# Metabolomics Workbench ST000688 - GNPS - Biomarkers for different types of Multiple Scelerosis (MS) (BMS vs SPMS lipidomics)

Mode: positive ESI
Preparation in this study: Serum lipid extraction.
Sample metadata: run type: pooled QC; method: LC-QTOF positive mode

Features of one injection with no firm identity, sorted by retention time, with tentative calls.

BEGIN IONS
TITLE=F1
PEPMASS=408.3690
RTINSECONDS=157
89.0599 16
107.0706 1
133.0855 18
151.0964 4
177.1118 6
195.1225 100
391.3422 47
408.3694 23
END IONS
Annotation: Tentatively 2-[2-[2-(2-tetradecoxyethoxy)ethoxy]ethoxy]ethanol, CCCCCCCCCCCCCCOCCOCCOCCOCCO or a related isomer (C22H46O5, [M+NH4]+). Class: Organooxygen compounds. Estimated probability 0.51.
Possible structures for C22H46O5 [M+NH4]+ (probability): 2-[2-[2-(2-tetradecoxyethoxy)ethoxy]ethoxy]ethanol, CCCCCCCCCCCCCCOCCOCCOCCOCCO 0.51; something else 0.49
Fragment ions: 151.0964 C6H15O4+; 195.1225 C8H19O5+; 391.3422 C22H47O5+ loss of NH3; 408.3694 C22H50NO5+ (precursor)

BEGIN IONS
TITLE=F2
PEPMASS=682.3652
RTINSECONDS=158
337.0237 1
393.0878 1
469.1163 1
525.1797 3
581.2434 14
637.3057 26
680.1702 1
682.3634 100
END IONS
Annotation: Losses from the precursor: C2H7N to 637.3057. Formula candidates: C31H56NO15+ 0.80. Assuming C31H56NO15+: fragment formulas: 637.3057 C29H49O15+, 581.2434 C25H41O15+, 525.1797 C21H33O15+.

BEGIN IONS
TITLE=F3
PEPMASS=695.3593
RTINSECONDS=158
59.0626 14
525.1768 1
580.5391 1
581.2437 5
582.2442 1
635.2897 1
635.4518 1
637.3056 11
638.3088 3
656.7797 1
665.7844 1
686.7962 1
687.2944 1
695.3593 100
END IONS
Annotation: Ion formula probably C35H57N2O8P2+. Another ion of the same compound would help confirm this.

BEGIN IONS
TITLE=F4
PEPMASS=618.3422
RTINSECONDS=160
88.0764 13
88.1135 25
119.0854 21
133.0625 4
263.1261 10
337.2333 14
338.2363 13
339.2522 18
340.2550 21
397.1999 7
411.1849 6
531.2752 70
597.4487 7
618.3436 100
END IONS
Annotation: Small ions: 119.0854 C9H11+, 88.0764 C4H10NO+.

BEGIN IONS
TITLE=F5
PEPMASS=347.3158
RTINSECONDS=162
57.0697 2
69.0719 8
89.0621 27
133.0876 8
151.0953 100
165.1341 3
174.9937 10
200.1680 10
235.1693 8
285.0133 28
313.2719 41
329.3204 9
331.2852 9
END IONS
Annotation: Likely formula C20H42O4 ([M+H]+, ion C20H43O4+).

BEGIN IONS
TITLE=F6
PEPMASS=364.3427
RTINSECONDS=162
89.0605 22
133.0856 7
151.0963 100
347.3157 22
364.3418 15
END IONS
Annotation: Likely 2-[2-(2-tetradecoxyethoxy)ethoxy]ethanol, CCCCCCCCCCCCCCOCCOCCOCCO or a close isomer (C20H42O4, [M+NH4]+). Class: Organooxygen compounds. Estimated probability 0.72.
Possible structures for C20H42O4 [M+NH4]+ (probability): 2-[2-(2-tetradecoxyethoxy)ethoxy]ethanol, CCCCCCCCCCCCCCOCCOCCOCCO 0.72; something else 0.28
Fragment ions: 151.0963 C6H15O4+; 347.3157 C20H43O4+ loss of NH3; 364.3418 C20H46NO4+ (precursor)

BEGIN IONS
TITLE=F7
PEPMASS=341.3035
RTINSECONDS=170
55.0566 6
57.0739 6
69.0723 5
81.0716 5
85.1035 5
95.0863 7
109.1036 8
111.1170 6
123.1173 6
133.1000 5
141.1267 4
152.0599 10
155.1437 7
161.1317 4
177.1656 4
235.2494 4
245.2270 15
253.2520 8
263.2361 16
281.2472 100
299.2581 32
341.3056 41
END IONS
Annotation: Likely formula C21H40O3 ([M+H]+, ion C21H41O3+). Estimated probability 0.73.
Fragment ions: 95.0863 C7H11+; 111.1170 C8H15+; 123.1173 C9H15+; 141.1267 C9H17O+; 155.1437 C10H19O+ loss of C11H22O2; 161.1317 C12H17+ loss of C9H24O3; 245.2270 C18H29+ loss of C3H12O3; 253.2520 C17H33O+ loss of C4H8O2; 263.2361 C18H31O+ loss of C3H10O2; 281.2472 C18H33O2+ loss of C3H8O; 299.2581 C18H35O3+ loss of C3H6; 341.3056 C21H41O3+ (precursor)

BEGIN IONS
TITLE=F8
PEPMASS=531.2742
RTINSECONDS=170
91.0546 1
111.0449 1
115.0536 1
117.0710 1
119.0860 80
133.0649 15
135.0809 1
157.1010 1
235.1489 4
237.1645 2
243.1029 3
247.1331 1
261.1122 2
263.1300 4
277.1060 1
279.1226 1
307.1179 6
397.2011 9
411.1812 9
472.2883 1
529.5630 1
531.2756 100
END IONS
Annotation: Ion formula probably C33H39O6+. Another ion of the same compound would help confirm this. Estimated probability 0.72.
Fragment ions: 119.0860 C9H11+; 133.0649 C9H9O+; 235.1489 C18H19+; 307.1179 C16H19O6+; 397.2011 C24H29O5+ loss of C9H10O; 411.1812 C24H27O6+ loss of C9H12; 531.2756 C33H39O6+ (precursor)

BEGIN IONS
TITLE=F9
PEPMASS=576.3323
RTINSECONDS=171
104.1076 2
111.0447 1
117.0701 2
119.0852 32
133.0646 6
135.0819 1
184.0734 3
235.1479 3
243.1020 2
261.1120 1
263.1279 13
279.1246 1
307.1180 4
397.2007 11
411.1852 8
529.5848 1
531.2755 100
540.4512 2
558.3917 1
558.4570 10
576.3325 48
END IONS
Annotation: Losses from the precursor: C2H7N to 531.2755. Small ions: 119.0852 C9H11+. Formula candidates: C35H46NO6+ 0.44.

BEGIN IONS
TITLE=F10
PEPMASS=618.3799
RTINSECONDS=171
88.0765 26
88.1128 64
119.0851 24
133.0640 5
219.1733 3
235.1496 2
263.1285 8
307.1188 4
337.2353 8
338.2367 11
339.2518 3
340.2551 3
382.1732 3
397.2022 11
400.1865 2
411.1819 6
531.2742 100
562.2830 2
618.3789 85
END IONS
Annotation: Small ions: 119.0851 C9H11+, 88.1128 C5H14N+, 88.0765 C4H10NO+.

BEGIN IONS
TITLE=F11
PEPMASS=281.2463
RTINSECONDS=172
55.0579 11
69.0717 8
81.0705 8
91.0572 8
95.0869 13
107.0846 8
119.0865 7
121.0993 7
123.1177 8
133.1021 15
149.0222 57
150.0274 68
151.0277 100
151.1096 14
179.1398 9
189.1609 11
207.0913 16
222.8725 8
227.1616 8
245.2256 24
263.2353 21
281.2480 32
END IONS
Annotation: Losses from the precursor: H2O to 263.2353, 2 H2O to 245.2256. Small ions: 81.0705 C6H9+.

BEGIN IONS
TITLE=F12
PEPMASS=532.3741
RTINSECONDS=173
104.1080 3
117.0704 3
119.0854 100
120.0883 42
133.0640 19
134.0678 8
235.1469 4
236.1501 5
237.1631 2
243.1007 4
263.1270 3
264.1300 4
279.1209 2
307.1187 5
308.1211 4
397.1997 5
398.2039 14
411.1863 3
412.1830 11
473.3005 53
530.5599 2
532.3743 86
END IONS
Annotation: Likely formula C26H56NO6P ([M+Na]+, ion C26H56NNaO6P+). Class: Glycerophospholipids. This scan alone may not settle the call. Estimated probability 0.85.
Fragment ions: 119.0854 C9H11+; 133.0640 C9H9O+; 473.3005 C23H47NaO6P+ loss of C3H9N; 532.3743 C26H56NNaO6P+ (precursor)

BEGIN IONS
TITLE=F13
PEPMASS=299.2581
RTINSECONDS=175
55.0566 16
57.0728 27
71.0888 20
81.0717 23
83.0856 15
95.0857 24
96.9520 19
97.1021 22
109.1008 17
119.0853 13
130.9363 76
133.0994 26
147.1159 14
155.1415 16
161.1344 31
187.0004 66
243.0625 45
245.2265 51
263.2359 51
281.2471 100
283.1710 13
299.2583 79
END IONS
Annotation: Ion formula probably C18H35O3+. This scan alone may not settle the call.

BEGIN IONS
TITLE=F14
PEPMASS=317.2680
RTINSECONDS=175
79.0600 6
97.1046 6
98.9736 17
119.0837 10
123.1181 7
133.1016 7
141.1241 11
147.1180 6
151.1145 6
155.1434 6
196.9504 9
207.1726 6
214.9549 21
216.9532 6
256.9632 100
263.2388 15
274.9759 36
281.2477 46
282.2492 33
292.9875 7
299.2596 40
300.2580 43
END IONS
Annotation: Ion formula probably C18H37O4+. This scan alone may not settle the call. Much of the strong signal is not assigned to this ion.

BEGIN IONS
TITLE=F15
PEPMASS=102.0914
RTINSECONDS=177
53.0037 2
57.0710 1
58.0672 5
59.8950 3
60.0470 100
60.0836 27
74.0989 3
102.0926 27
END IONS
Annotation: Ion formula probably C5H12NO+. Much of the strong signal is not assigned to this ion.

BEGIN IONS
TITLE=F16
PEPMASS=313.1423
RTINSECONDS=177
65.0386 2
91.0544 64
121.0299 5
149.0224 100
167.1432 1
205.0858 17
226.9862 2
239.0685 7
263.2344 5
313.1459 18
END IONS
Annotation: Likely Benzyl butyl phthalate, CCCCOC(=O)c1ccccc1C(=O)OCc1ccccc1 or a close isomer (C19H20O4, [M+H]+). Class: Benzene and substituted derivatives. Estimated probability 0.81.
Possible structures for C19H20O4 [M+H]+ (probability): Benzyl butyl phthalate, CCCCOC(=O)c1ccccc1C(=O)OCc1ccccc1 0.45; something else 0.55
Fragment ions: 91.0544 C7H7+; 149.0224 C8H5O3+ loss of C11H16O; 205.0858 C12H13O3+ loss of C7H8O; 313.1459 C19H21O4+ (precursor)

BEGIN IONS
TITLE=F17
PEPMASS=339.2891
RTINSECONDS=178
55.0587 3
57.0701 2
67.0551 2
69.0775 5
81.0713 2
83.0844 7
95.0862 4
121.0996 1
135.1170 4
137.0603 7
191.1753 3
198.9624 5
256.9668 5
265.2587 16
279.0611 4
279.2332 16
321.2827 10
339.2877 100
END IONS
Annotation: Likely formula C21H38O3 ([M+H]+, ion C21H39O3+).

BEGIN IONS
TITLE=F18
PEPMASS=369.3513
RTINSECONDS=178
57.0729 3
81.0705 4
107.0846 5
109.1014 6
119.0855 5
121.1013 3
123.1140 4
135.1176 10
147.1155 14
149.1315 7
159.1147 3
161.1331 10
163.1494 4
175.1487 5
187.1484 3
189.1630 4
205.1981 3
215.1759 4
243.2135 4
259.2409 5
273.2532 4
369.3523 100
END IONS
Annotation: The ion is C27H45+. Class: Steroids and steroid derivatives. Estimated probability 1.00.
Fragment ions: 81.0705 C6H9+; 107.0846 C8H11+; 109.1014 C8H13+; 119.0855 C9H11+; 121.1013 C9H13+; 135.1176 C10H15+; 149.1315 C11H17+; 161.1331 C12H17+; 175.1487 C13H19+ loss of C14H26; 187.1484 C14H19+ loss of C13H26; 189.1630 C14H21+ loss of C13H24; 259.2409 C19H31+ loss of C8H14; 369.3523 C27H45+ (precursor)

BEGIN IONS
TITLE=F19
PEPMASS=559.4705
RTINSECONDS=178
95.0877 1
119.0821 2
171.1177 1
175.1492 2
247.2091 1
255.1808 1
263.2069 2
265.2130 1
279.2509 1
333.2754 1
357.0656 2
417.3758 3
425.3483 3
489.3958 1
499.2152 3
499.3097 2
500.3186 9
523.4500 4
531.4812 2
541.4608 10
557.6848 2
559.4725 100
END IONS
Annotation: Ion formula probably C36H63O4+. This scan alone may not settle the call.

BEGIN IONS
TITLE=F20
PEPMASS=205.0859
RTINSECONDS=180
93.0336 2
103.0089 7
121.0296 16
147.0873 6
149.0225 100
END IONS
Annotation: Likely formula C12H12O3 ([M+H]+, ion C12H13O3+). Estimated probability 0.72.
Possible structures for C12H14O4 [M+H-H2O]+ (probability): Diethyl phthalate, CCOC(=O)c1ccccc1C(=O)OCC 0.15; something else 0.85
Fragment ions: 149.0225 C8H5O3+ loss of C4H8

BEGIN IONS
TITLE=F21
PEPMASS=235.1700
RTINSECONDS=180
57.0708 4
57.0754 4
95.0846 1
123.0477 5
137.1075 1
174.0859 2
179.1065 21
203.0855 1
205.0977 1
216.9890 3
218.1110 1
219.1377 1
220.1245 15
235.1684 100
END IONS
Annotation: [M+H]+ of C15H22O2; best candidate, uncertain: 3,5-Ditert-butyl-4-hydroxybenzaldehyde, CC(C)(C)c1cc(C=O)cc(C(C)(C)C)c1O.

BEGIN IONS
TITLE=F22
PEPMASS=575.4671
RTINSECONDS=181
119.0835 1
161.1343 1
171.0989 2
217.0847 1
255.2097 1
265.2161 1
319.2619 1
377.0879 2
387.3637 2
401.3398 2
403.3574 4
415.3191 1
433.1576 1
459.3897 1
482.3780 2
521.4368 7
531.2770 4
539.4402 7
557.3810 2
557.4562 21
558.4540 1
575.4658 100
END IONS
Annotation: Likely formula C36H62O5 ([M+H]+, ion C36H63O5+). Estimated probability 0.79.
Fragment ions: 255.2097 C19H27+; 265.2161 C17H29O2+; 319.2619 C21H35O2+; 387.3637 C27H47O+ loss of C9H16O4; 401.3398 C27H45O2+ loss of C9H18O3; 403.3574 C27H47O2+ loss of C9H16O3; 521.4368 C36H57O2+ loss of 3 H2O; 557.4562 C36H61O4+ loss of H2O; 575.4658 C36H63O5+ (precursor)
